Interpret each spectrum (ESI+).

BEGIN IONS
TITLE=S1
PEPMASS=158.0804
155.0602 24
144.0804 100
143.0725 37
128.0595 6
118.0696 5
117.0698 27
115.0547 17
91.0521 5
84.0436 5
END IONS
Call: Small ions: 84.0436 C4H6NO+. Retention time: 71 s.

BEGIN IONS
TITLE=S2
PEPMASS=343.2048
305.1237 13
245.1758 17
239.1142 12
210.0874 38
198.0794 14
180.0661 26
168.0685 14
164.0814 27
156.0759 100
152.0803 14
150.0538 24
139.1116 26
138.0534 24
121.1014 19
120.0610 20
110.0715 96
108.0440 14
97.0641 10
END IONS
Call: Small ions: 139.1116 C9H15O+, 121.1014 C9H13+. Retention time: 281 s.

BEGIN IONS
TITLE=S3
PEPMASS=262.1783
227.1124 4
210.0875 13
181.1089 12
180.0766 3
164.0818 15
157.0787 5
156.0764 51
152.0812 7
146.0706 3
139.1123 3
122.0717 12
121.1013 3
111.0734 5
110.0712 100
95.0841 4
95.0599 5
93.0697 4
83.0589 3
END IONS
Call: No confident match or formula. Retention time: 284 s.

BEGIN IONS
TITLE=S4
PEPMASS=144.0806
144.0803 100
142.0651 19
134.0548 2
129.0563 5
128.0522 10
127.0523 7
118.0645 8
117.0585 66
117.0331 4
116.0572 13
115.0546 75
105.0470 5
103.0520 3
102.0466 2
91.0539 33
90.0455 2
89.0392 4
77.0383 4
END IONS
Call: Ion formula C10H10N+; adduct and structure open. Retention time: 78 s.

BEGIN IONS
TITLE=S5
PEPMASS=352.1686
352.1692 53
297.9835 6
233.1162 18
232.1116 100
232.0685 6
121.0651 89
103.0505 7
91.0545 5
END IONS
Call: Candidate ion formulas, none certain: C17H26N3O3S+ (86% of fragment height). The first would be C17H25N3O3S as [M+H]+. If C17H26N3O3S+: peaks explained: 232.1116 C9H18N3O2S+, 121.0651 C8H9O+, 103.0505 C3H7N2O2+, 91.0545 C7H7+. Retention time: 294 s.

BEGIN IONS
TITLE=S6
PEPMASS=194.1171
135.0445 20 C8H7O2+ loss of C3H9N
121.0799 10
120.0806 100 C8H10N+ loss of C3H6O2
107.0484 11 C7H7O+ loss of C4H9NO
103.0537 38 C8H7+ loss of C3H9NO2
93.0727 7
91.0506 5
END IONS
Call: [M+H]+ of C11H15NO2; best candidate, uncertain: Ethyl L-phenylalanate, CCOC(=O)C(N)Cc1ccccc1. Class: Carboxylic acids and derivatives. Confidence 0.63. Retention time: 191 s.
Chance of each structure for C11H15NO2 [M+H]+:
- Ethyl L-phenylalanate, CCOC(=O)C(N)Cc1ccccc1: 0.63
- something else: 0.37

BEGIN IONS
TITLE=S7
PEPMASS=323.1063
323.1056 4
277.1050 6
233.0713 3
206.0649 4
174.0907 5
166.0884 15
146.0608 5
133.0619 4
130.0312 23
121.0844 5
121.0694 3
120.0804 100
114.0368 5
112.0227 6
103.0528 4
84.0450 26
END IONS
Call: Small ions: 120.0804 C8H10N+, 84.0450 C4H6NO+. Possible markers: 120.0804 (phenylalanine immonium), 84.0450 (glutamate or glutamine fragment). Retention time: 279 s.

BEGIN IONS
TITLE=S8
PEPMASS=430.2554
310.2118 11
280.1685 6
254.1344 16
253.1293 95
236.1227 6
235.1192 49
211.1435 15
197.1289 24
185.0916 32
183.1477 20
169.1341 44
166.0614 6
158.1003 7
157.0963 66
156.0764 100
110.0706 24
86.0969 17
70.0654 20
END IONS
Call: Small ions: 169.1341 C9H17N2O+, 156.0764 C6H10N3O2+, 110.0706 C5H8N3+, 86.0969 C5H12N+, 70.0654 C4H8N+. Possible markers: 110.0706 (histidine immonium), 86.0969 (leucine or isoleucine immonium), 70.0654 (proline immonium). Retention time: 230 s.

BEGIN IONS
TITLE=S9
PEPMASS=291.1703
193.1051 5
192.1017 46 C11H14NO2+ loss of C5H9NO
147.1001 8
146.0959 100 C10H12N+
144.0813 2
131.0468 5
129.0703 5 C10H9+
121.0661 3
120.0806 12 C8H10N+
118.0668 2
107.0458 2
105.0697 3
103.0528 2
98.0956 4 C6H12N+
END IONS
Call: Ion C16H23N2O3+, likely [M+H]+ of C16H22N2O3; structure open. Confidence 0.85. Retention time: 222 s.

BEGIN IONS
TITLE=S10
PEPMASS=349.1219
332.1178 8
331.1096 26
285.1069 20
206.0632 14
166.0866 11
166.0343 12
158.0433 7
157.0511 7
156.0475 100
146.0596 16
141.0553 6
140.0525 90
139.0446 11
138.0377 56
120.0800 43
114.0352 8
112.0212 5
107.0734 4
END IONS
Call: Neutral losses: H2O to 331.1096. Candidate ion formulas, none certain: C17H21N2O4S+ (73% of fragment height). The first would be C17H20N2O4S as [M+H]+. If C17H21N2O4S+: fragments: 331.1096 C17H19N2O3S+, 206.0632 C11H12NOS+, 166.0866 C9H12NO2+, 156.0475 C7H10NOS+, 146.0596 C9H8NO+, 140.0525 C7H10NS+, 138.0377 C7H8NS+, 120.0800 C8H10N+, 112.0212 C5H6NS+. Retention time: 297 s.

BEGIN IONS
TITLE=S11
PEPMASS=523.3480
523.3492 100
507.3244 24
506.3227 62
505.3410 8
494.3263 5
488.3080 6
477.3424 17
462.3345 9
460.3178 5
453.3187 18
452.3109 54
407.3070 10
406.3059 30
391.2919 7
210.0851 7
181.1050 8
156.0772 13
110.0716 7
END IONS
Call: Neutral losses: CH2O2 to 477.3424. Candidate ion formulas, none certain: C27H47N4O6+ (71% of fragment height). The first would be C27H46N4O6 as [M+H]+. If C27H47N4O6+: fragments: 506.3227 C27H44N3O6+, 477.3424 C26H45N4O4+, 460.3178 C26H42N3O4+, 452.3109 C24H42N3O5+, 406.3059 C23H40N3O3+, 391.2919 C18H39N4O5+, 156.0772 C6H10N3O2+, 110.0716 C5H8N3+. Retention time: 285 s.

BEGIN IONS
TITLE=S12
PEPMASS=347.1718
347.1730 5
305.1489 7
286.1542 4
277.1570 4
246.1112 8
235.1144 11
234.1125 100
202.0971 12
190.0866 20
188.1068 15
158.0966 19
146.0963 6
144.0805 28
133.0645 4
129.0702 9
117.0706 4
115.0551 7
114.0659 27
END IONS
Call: Candidate ion formulas, none certain: C17H23N4O4+ (82% of fragment height). The first would be C17H22N4O4 as [M+H]+. If C17H23N4O4+: fragments: 305.1489 C16H21N2O4+, 246.1112 C14H16NO3+, 234.1125 C13H16NO3+, 202.0971 C11H12N3O+, 190.0866 C11H12NO2+, 188.1068 C12H14NO+, 158.0966 C11H12N+, 146.0963 C10H12N+, 144.0805 C10H10N+, 129.0702 C10H9+, 114.0659 C4H8N3O+. Retention time: 211 s.

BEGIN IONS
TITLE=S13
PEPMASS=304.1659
205.0960 9 C11H13N2O2+ loss of C5H9NO
189.0757 4
188.0704 100 C11H10NO2+
170.0597 14 C11H8NO+
160.0940 8
159.0926 51
146.0600 38 C9H8NO+
144.0816 18 C10H10N+
142.0651 6 C10H8N+
132.0808 18 C9H10N+
72.0825 4
END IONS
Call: [M+H]+ of C16H21N3O3; a weak lead is Val-trp, CC(C)C(N)C(=O)NC(Cc1c[nH]c2ccccc12)C(=O)O or something close to it. Confidence 0.62. Retention time: 176 s.
Chance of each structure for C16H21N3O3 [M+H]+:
- Val-trp, CC(C)C(N)C(=O)NC(Cc1c[nH]c2ccccc12)C(=O)O: 0.62
- 2-(2-aminopentanoylamino)-3-(1H-indol-3-yl)propanoic acid, CCCC(N)C(=O)NC(Cc1c[nH]c2ccccc12)C(=O)O: 0.07
- tryptophylvaline, CC(C)C(NC(=O)C(N)Cc1c[nH]c2ccccc12)C(=O)O: 0.04
- something else: 0.27

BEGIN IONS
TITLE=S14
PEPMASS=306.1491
306.1490 15 precursor
187.0927 10
186.0911 100 C12H12NO+
122.0676 8
121.0648 100 C8H9O+
105.0449 5
103.0545 9 C8H7+
93.0689 8 C7H9+
91.0551 4
END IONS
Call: Tentative composition C20H20NO2+. Confidence 0.78. Retention time: 238 s.

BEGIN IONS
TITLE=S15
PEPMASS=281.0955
235.0914 2
190.0707 3
178.0854 10 C10H12NO2+
172.0796 3
167.0862 5
166.0861 21 C9H12NO2+
150.0915 3
149.0572 5
149.0222 6 C8H5O3+
144.0790 3
133.0867 2
132.0798 34 C9H10N+
131.0496 6 C9H7O+
130.0650 4
121.0854 8
120.0807 100 C8H10N+
103.0535 12 C8H7+
88.0212 29 C3H6NS+
END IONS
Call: Likely 3-phenyl-2-(1,3-thiazolidine-4-carbonylamino)propanoic acid, O=C(O)C(Cc1ccccc1)NC(=O)C1CSCN1 or a close isomer (C13H16N2O3S, [M+H]+). Class: Carboxylic acids and derivatives. Confidence 0.72. Retention time: 188 s.
Chance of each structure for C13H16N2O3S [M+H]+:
- 3-phenyl-2-(1,3-thiazolidine-4-carbonylamino)propanoic acid, O=C(O)C(Cc1ccccc1)NC(=O)C1CSCN1: 0.72
- something else: 0.28

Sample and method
Source given for the study: food metagenome
Instrument: maXis
Preparation in this study: Standard ethanol extraction of food; C18 reversed-phase UHPLC, Bruker maXis Impact, positive polarity LC-MS/MS.
Run details: material: Pork_NS_as_to_cut_cooked_NS_as_to_fat_eaten; extract: ethanol; method: C18 RP-UHPLC, maXis Impact, positive LC-MS/MS
Title: GFOP - Food - Plate13 complex
